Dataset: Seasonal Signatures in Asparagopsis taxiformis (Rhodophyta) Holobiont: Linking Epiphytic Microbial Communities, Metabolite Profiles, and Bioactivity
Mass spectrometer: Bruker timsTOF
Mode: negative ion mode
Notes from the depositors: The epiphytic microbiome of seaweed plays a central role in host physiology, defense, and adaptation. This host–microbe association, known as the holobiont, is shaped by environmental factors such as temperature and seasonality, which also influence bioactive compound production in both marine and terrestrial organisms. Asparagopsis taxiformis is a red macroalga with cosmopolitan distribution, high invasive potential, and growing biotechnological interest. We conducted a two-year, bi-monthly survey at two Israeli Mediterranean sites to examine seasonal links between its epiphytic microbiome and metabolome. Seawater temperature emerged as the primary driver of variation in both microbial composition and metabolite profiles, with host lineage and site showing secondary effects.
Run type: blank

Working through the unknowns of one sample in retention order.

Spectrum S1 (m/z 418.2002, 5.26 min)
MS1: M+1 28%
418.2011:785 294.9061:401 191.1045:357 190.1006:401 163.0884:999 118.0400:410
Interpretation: Best ion formula, uncertain: C22H24N7O2-. A better scan would help confirm this. Confidence 0.84.

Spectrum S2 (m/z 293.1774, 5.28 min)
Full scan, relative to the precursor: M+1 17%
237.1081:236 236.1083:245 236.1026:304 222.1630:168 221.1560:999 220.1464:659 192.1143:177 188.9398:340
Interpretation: Ion formula C17H25O4-; adduct and structure open. A better scan would help confirm this.

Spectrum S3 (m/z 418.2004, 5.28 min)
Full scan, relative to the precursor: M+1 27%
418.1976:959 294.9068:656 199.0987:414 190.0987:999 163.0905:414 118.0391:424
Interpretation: Best ion formula, uncertain: C22H24N7O2-. A better scan would help confirm this.
